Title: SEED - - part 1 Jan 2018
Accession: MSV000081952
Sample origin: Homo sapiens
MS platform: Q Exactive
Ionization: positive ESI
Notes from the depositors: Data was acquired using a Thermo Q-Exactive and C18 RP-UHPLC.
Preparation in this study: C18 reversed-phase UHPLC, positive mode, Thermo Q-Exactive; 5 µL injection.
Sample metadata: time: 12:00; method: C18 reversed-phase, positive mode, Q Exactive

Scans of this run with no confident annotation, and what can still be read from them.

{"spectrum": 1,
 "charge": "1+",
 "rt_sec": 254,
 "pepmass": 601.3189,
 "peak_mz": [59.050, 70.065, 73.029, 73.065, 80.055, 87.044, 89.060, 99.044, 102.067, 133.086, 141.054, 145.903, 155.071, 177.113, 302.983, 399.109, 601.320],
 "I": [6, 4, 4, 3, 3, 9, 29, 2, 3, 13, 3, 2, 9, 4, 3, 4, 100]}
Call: Fragments with one fitting formula: 155.071 C8H11O3+, 133.086 C6H13O3+, 99.044 C5H7O2+, 89.060 C4H9O2+, 87.044 C4H7O2+, 73.065 C4H9O+, 73.029 C3H5O2+, 70.065 C4H8N+, 59.050 C3H7O+. No formula scored well. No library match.

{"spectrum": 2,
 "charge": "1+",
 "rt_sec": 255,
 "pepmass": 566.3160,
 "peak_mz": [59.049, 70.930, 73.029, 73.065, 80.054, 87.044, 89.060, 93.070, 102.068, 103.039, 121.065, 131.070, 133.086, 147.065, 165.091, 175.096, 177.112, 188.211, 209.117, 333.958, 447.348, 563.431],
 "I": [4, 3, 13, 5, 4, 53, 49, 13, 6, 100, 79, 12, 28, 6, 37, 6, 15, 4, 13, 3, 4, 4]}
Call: Tentatively O=C(O)COCCOCCOCCOCCOCCOCCOCCOCCOCCOc1ccccc1 (C26H44O12, [M+NH4]+). (p = 0.54).
Ranked candidates for C26H44O12 [M+NH4]+: O=C(O)COCCOCCOCCOCCOCCOCCOCCOCCOCCOc1ccccc1 0.54; other 0.46
Peak assignments: 59.049 = C3H7O+; 73.029 = C3H5O2+; 73.065 = C4H9O+; 87.044 = C4H7O2+; 89.060 = C4H9O2+; 93.070 = C7H9+; 103.039 = C4H7O3+; 121.065 = C8H9O+; 131.070 = C6H11O3+; 133.086 = C6H13O3+; 147.065 = C6H11O4+; 165.091 = C10H13O2+; 175.096 = C8H15O4+; 177.112 = C8H17O4+; 209.117 = C12H17O3+

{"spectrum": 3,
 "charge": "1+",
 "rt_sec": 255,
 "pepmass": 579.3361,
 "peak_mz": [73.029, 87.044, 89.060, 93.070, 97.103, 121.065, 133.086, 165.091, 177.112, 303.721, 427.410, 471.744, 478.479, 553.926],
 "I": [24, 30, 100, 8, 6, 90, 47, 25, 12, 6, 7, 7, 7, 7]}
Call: Tentatively OCCOCCOCCOCCOCCOCCOCCOCCOCCOCCOCCOc1ccccc1 (C28H50O12, [M+H]+). Likely class: Phenol ethers. (p = 0.66).
Ranked candidates for C28H50O12 [M+H]+: OCCOCCOCCOCCOCCOCCOCCOCCOCCOCCOCCOc1ccccc1 0.66; other 0.34
Peak assignments: 73.029 = C3H5O2+; 87.044 = C4H7O2+; 89.060 = C4H9O2+; 93.070 = C7H9+; 121.065 = C8H9O+; 133.086 = C6H13O3+; 165.091 = C10H13O2+; 177.112 = C8H17O4+

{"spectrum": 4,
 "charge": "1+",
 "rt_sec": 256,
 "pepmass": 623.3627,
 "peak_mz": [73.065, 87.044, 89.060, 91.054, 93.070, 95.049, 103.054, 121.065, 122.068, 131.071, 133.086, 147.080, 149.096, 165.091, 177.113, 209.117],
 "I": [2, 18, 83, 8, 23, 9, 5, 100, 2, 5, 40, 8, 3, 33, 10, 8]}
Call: Likely OCCOCCOCCOCCOCCOCCOCCOCCOCCOCCOCCOCCOc1ccccc1 (C30H54O13, [M+H]+). Likely class: Phenol ethers. (p = 0.71).
Ranked candidates for C30H54O13 [M+H]+: OCCOCCOCCOCCOCCOCCOCCOCCOCCOCCOCCOCCOc1ccccc1 0.71; other 0.29
Peak assignments: 87.044 = C4H7O2+; 89.060 = C4H9O2+ (piece *CCOCCO); 91.054 = C7H7+; 93.070 = C7H9+; 95.049 = C6H7O+ (piece *Oc1ccccc1); 103.054 = C8H7+; 121.065 = C8H9O+ (piece *CCOc1ccccc1); 131.071 = C6H11O3+; 133.086 = C6H13O3+ (piece *CCOCCOCCO); 147.080 = C10H11O+; 165.091 = C10H13O2+ (piece *CCOCCOc1ccccc1); 177.113 = C8H17O4+ (piece *CCOCCOCCOCCO); 209.117 = C12H17O3+ (piece *CCOCCOCCOc1ccccc1)

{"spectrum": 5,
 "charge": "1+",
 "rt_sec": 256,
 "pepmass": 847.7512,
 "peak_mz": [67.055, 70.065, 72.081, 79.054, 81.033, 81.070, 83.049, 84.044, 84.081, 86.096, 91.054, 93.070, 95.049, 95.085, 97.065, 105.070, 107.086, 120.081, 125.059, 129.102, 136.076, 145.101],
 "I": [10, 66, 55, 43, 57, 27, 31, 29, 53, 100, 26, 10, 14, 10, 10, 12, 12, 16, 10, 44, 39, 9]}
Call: Fragments with one fitting formula: 145.101 C11H13+, 136.076 C8H10NO+, 129.102 C6H13N2O+, 120.081 C8H10N+, 107.086 C8H11+, 105.070 C8H9+, 97.065 C6H9O+, 95.085 C7H11+, 95.049 C6H7O+, 93.070 C7H9+, 91.054 C7H7+, 86.096 C5H12N+, 84.081 C5H10N+, 84.044 C4H6NO+, 83.049 C5H7O+, 81.070 C6H9+, 81.033 C5H5O+, 79.054 C6H7+, 72.081 C4H10N+, 70.065 C4H8N+, 67.055 C5H7+. No formula scored well. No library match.

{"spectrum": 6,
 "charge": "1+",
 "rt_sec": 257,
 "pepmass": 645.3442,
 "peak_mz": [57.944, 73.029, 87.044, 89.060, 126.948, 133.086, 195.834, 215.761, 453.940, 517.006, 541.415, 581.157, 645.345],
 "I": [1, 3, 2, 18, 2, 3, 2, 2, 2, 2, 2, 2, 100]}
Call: Tentatively OCCOCCOCCOCCOCCOCCOCCOCCOCCOCCOCCOCCOc1ccccc1 (C30H54O13, [M+Na]+). Likely class: Phenol ethers. This ion alone may not settle the call. (p = 0.66).
Peak assignments: 73.029 = C3H5O2+; 87.044 = C4H7O2+; 89.060 = C4H9O2+; 133.086 = C6H13O3+; 645.345 = precursor

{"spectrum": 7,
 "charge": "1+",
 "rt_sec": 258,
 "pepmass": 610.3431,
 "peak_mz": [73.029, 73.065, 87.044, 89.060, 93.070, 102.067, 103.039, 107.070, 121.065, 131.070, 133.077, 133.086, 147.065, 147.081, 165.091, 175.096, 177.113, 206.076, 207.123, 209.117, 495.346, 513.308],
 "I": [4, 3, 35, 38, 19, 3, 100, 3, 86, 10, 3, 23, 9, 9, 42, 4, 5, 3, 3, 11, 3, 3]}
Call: Likely O=C(O)COCCOCCOCCOCCOCCOCCOCCOCCOCCOCCOc1ccccc1 (C28H48O13, [M+NH4]+). Likely class: Phenol ethers. (p = 0.71).
Ranked candidates for C28H48O13 [M+NH4]+: O=C(O)COCCOCCOCCOCCOCCOCCOCCOCCOCCOCCOc1ccccc1 0.71; other 0.29
Peak assignments: 87.044 = C4H7O2+; 89.060 = C4H9O2+; 93.070 = C7H9+; 103.039 = C4H7O3+ (piece *CCOCC(=O)O); 121.065 = C8H9O+ (piece *CCOc1ccccc1); 131.070 = C6H11O3+; 133.086 = C6H13O3+; 147.065 = C6H11O4+ (piece *CCOCCOCC(=O)O); 147.081 = C10H11O+; 165.091 = C10H13O2+ (piece *CCOCCOc1ccccc1); 177.113 = C8H17O4+; 209.117 = C12H17O3+ (piece *CCOCCOCCOc1ccccc1)

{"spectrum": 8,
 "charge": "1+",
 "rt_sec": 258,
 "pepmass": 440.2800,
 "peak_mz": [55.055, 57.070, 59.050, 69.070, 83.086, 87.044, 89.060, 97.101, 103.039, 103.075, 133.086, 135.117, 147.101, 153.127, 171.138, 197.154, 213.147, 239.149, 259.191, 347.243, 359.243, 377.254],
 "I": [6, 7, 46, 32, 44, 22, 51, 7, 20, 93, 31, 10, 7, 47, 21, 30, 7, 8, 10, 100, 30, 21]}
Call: Fragments with one fitting formula: 171.138 C10H19O2+, 153.127 C10H17O+, 147.101 C7H15O3+, 135.117 C10H15+, 103.075 C5H11O2+, 103.039 C4H7O3+, 97.101 C7H13+, 89.060 C4H9O2+, 87.044 C4H7O2+, 83.086 C6H11+, 69.070 C5H9+, 59.050 C3H7O+, 57.070 C4H9+, 55.055 C4H7+. No formula scored well. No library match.

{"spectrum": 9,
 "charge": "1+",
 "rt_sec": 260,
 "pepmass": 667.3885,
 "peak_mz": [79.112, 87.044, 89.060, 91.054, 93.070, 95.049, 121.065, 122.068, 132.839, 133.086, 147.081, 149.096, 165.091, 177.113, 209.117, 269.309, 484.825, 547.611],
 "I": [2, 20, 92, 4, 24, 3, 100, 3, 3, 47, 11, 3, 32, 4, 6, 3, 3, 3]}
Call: Likely OCCOCCOCCOCCOCCOCCOCCOCCOCCOCCOCCOCCOCCOc1ccccc1 (C32H58O14, [M+H]+). Likely class: Phenol ethers. (p = 0.72).
Ranked candidates for C32H58O14 [M+H]+: OCCOCCOCCOCCOCCOCCOCCOCCOCCOCCOCCOCCOCCOc1ccccc1 0.72; other 0.28
Peak assignments: 87.044 = C4H7O2+; 89.060 = C4H9O2+ (piece *CCOCCO); 93.070 = C7H9+; 121.065 = C8H9O+ (piece *CCOc1ccccc1); 133.086 = C6H13O3+ (piece *CCOCCOCCO); 147.081 = C10H11O+; 165.091 = C10H13O2+ (piece *CCOCCOc1ccccc1); 209.117 = C12H17O3+ (piece *CCOCCOCCOc1ccccc1)

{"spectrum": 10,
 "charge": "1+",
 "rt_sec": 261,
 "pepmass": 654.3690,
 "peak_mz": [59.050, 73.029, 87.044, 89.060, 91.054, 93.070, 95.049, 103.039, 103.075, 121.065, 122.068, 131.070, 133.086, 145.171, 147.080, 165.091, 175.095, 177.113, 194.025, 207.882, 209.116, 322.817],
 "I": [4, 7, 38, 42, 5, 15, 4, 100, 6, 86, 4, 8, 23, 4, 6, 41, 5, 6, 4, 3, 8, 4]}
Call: Tentatively O=C(O)COCCOCCOCCOCCOCCOCCOCCOCCOCCOCCOCCOc1ccccc1 (C30H52O14, [M+NH4]+). Likely class: Benzene and substituted derivatives. (p = 0.60).
Ranked candidates for C30H52O14 [M+NH4]+: O=C(O)COCCOCCOCCOCCOCCOCCOCCOCCOCCOCCOCCOc1ccccc1 0.60; other 0.40
Peak assignments: 59.050 = C3H7O+; 73.029 = C3H5O2+; 87.044 = C4H7O2+; 89.060 = C4H9O2+; 91.054 = C7H7+; 93.070 = C7H9+; 95.049 = C6H7O+; 103.039 = C4H7O3+; 103.075 = C5H11O2+; 121.065 = C8H9O+; 131.070 = C6H11O3+; 133.086 = C6H13O3+; 147.080 = C10H11O+; 165.091 = C10H13O2+; 177.113 = C8H17O4+; 209.116 = C12H17O3+

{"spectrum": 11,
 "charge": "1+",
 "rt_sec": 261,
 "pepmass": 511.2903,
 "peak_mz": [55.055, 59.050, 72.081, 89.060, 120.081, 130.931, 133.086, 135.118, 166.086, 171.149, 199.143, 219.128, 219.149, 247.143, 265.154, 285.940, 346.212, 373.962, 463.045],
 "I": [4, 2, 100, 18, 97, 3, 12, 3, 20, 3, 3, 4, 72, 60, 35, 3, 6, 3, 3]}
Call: Likely Bilaid A, CC(C)C(NC(=O)C(N)Cc1ccccc1)C(=O)NC(C(=O)NC(Cc1ccccc1)C(=O)O)C(C)C or a close isomer (C28H38N4O5, [M+H]+). (p = 0.72).
Ranked candidates for C28H38N4O5 [M+H]+: Bilaid A, CC(C)C(NC(=O)C(N)Cc1ccccc1)C(=O)NC(C(=O)NC(Cc1ccccc1)C(=O)O)C(C)C 0.72; other 0.28
Peak assignments: 72.081 = C4H10N+; 120.081 = C8H10N+; 166.086 = C9H12NO2+; 219.149 = C13H19N2O+; 247.143 = C14H19N2O2+; 265.154 = C14H21N2O3+; 346.212 = C19H28N3O3+

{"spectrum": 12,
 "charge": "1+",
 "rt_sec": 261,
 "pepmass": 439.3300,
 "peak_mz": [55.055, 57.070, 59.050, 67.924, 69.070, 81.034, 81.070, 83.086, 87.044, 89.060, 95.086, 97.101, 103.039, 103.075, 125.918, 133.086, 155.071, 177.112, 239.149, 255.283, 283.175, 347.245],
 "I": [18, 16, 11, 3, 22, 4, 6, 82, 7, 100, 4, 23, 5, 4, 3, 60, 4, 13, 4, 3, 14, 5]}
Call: Fragments with one fitting formula: 133.086 C6H13O3+, 97.101 C7H13+, 89.060 C4H9O2+, 87.044 C4H7O2+, 83.086 C6H11+, 81.070 C6H9+, 69.070 C5H9+, 59.050 C3H7O+, 57.070 C4H9+, 55.055 C4H7+. No formula scored well. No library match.

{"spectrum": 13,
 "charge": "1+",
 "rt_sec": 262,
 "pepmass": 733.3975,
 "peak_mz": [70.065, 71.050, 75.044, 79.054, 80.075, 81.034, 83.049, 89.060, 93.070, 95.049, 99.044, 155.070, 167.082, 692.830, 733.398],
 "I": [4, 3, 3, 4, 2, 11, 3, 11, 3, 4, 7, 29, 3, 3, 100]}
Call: Fragments with one fitting formula: 155.070 C8H11O3+, 95.049 C6H7O+, 93.070 C7H9+, 89.060 C4H9O2+, 83.049 C5H7O+, 81.034 C5H5O+, 79.054 C6H7+, 75.044 C3H7O2+, 71.050 C4H7O+, 70.065 C4H8N+. No formula scored well. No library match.

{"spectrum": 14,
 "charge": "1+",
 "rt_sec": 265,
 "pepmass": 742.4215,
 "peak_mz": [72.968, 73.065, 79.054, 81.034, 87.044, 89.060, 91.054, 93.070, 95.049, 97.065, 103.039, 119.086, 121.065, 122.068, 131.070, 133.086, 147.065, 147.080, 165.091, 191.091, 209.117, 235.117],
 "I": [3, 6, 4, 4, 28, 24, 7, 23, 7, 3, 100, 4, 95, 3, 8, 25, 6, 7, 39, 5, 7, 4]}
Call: Candidate ion formulas, none certain: C34H64NO16+ (100% of fragment height). The first would be C34H60O16 as [M+NH4]+. Under C34H64NO16+: main product ions: 235.117 C10H19O6+, 209.117 C12H17O3+, 191.091 C8H15O5+, 165.091 C10H13O2+, 147.080 C10H11O+, 147.065 C6H11O4+, 133.086 C6H13O3+, 131.070 C6H11O3+, 121.065 C8H9O+, 103.039 C4H7O3+, 95.049 C6H7O+, 93.070 C7H9+, 91.054 C7H7+, 89.060 C4H9O2+, 87.044 C4H7O2+, 79.054 C6H7+, 73.065 C4H9O+. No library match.

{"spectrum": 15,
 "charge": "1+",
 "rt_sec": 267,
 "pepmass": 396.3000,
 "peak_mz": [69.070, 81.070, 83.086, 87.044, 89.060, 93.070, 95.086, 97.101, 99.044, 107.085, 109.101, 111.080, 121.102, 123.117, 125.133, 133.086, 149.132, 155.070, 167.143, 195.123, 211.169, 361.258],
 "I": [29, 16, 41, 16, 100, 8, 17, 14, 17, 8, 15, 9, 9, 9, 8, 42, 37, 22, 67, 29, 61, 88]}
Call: Fragments with one fitting formula: 167.143 C11H19O+, 155.070 C8H11O3+, 149.132 C11H17+, 133.086 C6H13O3+, 125.133 C9H17+, 123.117 C9H15+, 121.102 C9H13+, 111.080 C7H11O+, 109.101 C8H13+, 107.085 C8H11+, 99.044 C5H7O2+, 97.101 C7H13+, 95.086 C7H11+, 93.070 C7H9+, 89.060 C4H9O2+, 87.044 C4H7O2+, 83.086 C6H11+, 81.070 C6H9+, 69.070 C5H9+. No formula scored well. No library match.
